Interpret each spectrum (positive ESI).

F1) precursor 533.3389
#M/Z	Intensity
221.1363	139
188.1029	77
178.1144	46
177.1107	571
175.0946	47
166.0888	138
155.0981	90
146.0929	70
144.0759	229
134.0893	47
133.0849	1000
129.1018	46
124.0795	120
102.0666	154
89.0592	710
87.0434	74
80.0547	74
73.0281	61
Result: Low-mass fragments fit 144.0759 C5H10N3O2+, 89.0592 C4H9O2+, 87.0434 C4H7O2+, 73.0281 C3H5O2+. Elutes at 241 s.

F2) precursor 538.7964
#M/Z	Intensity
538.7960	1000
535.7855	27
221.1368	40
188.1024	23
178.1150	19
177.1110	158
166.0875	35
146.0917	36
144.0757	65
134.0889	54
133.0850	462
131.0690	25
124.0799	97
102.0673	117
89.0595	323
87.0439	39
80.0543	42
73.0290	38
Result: Low-mass fragments fit 146.0917 C5H12N3O2+, 144.0757 C5H10N3O2+, 89.0595 C4H9O2+, 87.0439 C4H7O2+, 73.0290 C3H5O2+. Elutes at 241 s.

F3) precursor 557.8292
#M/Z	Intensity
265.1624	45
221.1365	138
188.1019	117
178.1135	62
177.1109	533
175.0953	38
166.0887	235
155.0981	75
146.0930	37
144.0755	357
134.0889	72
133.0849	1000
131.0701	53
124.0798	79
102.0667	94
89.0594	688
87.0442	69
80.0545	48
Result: Low-mass fragments fit 89.0594 C4H9O2+, 87.0442 C4H7O2+. Elutes at 242 s.

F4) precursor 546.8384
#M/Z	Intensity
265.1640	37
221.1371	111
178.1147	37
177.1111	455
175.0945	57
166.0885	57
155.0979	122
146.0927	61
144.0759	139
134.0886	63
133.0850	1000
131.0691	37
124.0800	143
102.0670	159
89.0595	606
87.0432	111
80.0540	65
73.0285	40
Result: Low-mass fragments fit 144.0759 C5H10N3O2+, 89.0595 C4H9O2+, 87.0432 C4H7O2+. Elutes at 242 s.

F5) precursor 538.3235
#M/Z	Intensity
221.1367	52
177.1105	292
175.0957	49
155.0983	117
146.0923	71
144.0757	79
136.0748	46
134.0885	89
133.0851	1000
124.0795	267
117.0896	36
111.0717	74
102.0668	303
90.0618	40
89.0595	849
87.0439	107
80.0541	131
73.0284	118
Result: Low-mass fragments fit 144.0757 C5H10N3O2+, 89.0595 C4H9O2+, 87.0439 C4H7O2+, 73.0284 C3H5O2+. Elutes at 243 s.

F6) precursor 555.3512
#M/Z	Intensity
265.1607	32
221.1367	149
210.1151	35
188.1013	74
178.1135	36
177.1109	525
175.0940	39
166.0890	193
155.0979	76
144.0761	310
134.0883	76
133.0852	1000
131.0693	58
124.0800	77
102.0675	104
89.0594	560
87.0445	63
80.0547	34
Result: Low-mass fragments fit 144.0761 C5H10N3O2+, 89.0594 C4H9O2+, 87.0445 C4H7O2+. Elutes at 243 s.

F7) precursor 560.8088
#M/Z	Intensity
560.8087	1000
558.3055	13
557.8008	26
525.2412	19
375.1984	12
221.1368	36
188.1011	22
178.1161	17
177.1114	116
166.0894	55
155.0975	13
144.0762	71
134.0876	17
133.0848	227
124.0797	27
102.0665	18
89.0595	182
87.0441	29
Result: Low-mass fragments fit 144.0762 C5H10N3O2+, 89.0595 C4H9O2+, 87.0441 C4H7O2+. Elutes at 243 s.

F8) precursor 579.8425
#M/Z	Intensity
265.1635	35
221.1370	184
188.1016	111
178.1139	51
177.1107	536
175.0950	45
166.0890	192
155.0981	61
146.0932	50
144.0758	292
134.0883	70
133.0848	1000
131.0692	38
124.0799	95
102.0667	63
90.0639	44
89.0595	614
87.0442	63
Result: Low-mass fragments fit 144.0758 C5H10N3O2+, 89.0595 C4H9O2+, 87.0442 C4H7O2+. Elutes at 244 s.

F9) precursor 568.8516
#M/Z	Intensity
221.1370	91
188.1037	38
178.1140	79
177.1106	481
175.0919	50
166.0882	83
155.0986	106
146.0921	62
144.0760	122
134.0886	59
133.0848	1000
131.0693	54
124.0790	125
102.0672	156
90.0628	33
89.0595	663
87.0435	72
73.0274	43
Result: Low-mass fragments fit 144.0760 C5H10N3O2+, 89.0595 C4H9O2+, 87.0435 C4H7O2+. Elutes at 246 s.

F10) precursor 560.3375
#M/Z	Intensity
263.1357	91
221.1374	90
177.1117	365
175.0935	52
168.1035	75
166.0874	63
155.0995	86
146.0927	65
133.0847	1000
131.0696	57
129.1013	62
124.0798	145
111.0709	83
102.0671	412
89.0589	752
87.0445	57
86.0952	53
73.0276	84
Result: Low-mass fragments fit 89.0589 C4H9O2+, 87.0445 C4H7O2+, 73.0276 C3H5O2+. Elutes at 246 s.

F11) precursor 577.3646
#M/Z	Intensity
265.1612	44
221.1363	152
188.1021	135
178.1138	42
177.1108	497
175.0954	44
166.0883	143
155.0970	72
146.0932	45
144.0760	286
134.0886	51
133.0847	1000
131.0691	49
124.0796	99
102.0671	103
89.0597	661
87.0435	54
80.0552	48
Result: Low-mass fragments fit 144.0760 C5H10N3O2+, 89.0597 C4H9O2+, 87.0435 C4H7O2+. Elutes at 246 s.

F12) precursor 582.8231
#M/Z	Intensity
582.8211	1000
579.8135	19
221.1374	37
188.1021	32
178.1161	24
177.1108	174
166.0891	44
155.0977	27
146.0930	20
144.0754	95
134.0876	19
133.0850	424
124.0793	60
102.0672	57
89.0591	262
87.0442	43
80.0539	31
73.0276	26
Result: Low-mass fragments fit 89.0591 C4H9O2+, 87.0442 C4H7O2+, 73.0276 C3H5O2+. Elutes at 246 s.

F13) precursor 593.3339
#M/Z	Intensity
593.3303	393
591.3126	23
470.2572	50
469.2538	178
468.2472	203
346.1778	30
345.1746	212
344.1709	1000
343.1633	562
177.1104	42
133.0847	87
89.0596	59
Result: Ion C33H45N4O6+, likely [M+H]+ of C33H44N4O6; structure open. Class: Tetrapyrroles and derivatives. Elutes at 247 s.
Peak formulas, by exact mass: 343.1633: C19H23N2O4+; 344.1709: C19H24N2O4+•; 468.2472: C26H34N3O5+; 469.2538: C26H35N3O5+•; 593.3303: C33H45N4O6+ precursor
Structure candidates for C33H44N4O6 [M+H]+, most likely first: CCC1=C(C)C(Cc2[nH]c(C=C3N=C(CC4NC(=O)C(C)C4CC)C(C)=C3CCC(=O)O)c(CCC(=O)O)c2C)NC1=O (in silico) 0.16; other 0.84

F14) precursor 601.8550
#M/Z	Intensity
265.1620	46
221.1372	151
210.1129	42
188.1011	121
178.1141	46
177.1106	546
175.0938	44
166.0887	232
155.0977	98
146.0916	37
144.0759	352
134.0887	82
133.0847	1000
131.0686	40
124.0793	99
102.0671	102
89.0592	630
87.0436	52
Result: Low-mass fragments fit 144.0759 C5H10N3O2+, 89.0592 C4H9O2+, 87.0436 C4H7O2+. Elutes at 247 s.

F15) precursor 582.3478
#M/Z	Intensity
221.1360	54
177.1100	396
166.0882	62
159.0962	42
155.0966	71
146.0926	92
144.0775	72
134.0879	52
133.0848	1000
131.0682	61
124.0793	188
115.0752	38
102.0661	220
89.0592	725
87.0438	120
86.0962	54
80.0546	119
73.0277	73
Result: Low-mass fragments fit 89.0592 C4H9O2+, 87.0438 C4H7O2+, 86.0962 C5H12N+, 73.0277 C3H5O2+. Elutes at 247 s.

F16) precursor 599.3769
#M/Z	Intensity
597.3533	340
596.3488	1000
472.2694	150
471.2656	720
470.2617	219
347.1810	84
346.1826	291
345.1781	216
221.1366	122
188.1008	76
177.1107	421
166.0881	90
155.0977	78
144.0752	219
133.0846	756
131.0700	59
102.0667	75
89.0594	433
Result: Low-mass fragments fit 89.0594 C4H9O2+. Elutes at 248 s.

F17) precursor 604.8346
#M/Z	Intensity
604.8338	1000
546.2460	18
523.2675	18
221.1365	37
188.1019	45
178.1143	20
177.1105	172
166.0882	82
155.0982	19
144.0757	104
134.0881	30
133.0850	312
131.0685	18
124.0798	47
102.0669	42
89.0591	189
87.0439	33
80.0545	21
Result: Low-mass fragments fit 144.0757 C5H10N3O2+, 89.0591 C4H9O2+, 87.0439 C4H7O2+. Elutes at 248 s.

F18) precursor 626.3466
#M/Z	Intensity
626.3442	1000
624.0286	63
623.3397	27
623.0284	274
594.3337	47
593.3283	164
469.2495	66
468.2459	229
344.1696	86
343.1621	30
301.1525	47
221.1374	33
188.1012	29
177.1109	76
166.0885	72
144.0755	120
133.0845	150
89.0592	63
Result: Low-mass fragments fit 144.0755 C5H10N3O2+, 89.0592 C4H9O2+. Elutes at 249 s.

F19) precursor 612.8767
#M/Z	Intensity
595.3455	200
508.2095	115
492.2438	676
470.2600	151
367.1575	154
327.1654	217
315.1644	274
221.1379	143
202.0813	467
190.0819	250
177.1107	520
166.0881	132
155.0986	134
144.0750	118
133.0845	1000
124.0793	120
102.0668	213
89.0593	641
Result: Low-mass fragments fit 89.0593 C4H9O2+. Elutes at 249 s.

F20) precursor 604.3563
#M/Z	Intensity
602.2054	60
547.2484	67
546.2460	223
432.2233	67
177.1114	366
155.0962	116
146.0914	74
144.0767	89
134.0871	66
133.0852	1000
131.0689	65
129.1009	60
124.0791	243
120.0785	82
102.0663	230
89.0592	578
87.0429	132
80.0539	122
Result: Low-mass fragments fit 146.0914 C5H12N3O2+, 89.0592 C4H9O2+. Elutes at 250 s.

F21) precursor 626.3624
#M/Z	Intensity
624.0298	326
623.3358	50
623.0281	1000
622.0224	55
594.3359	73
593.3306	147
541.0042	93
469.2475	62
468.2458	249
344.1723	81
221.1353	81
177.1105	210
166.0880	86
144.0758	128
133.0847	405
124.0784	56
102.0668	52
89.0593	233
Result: Ion C34H49N4O7+, likely [M+H]+ of C34H48N4O7; structure open. The selected precursor is its M+1 isotope peak. Elutes at 250 s.

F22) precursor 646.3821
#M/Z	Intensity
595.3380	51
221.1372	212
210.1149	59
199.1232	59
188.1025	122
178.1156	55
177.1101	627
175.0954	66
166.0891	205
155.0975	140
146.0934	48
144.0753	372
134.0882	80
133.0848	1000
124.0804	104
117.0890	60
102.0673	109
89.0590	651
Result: Ion formula probably C32H56NO12+. This spectrum alone may not be enough to confirm it. Elutes at 251 s.
Peak formulas, by exact mass: 89.0590: C4H9O2+; 175.0954: C8H15O4+; 221.1372: C10H21O5+

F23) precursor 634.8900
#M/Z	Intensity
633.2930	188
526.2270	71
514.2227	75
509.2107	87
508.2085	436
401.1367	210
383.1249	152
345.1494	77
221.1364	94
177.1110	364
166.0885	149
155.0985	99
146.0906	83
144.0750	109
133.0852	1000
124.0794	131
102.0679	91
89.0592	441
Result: Low-mass fragments fit 89.0592 C4H9O2+. Elutes at 251 s.

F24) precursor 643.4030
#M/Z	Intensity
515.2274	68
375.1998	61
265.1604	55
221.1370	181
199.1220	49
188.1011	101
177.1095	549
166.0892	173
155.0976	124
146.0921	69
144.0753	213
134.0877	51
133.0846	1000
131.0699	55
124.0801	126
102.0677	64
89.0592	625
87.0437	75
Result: Low-mass fragments fit 89.0592 C4H9O2+, 87.0437 C4H7O2+. Elutes at 251 s.

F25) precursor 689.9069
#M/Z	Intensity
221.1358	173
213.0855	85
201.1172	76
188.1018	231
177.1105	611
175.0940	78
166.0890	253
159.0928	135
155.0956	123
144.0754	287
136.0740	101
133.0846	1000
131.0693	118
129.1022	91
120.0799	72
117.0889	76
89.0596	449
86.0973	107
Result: Low-mass fragments fit 120.0799 C8H10N+, 89.0596 C4H9O2+, 86.0973 C5H12N+. Elutes at 255 s.

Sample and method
Organism or sample type: Homo sapiens
Acquired on: maXis
Preparation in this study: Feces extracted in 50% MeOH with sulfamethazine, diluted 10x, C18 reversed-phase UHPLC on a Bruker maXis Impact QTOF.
Extract: 50% methanol
Material: feces
Treatment: with buffer
Method: C18 RP-UHPLC, Bruker maXis Impact
Clinical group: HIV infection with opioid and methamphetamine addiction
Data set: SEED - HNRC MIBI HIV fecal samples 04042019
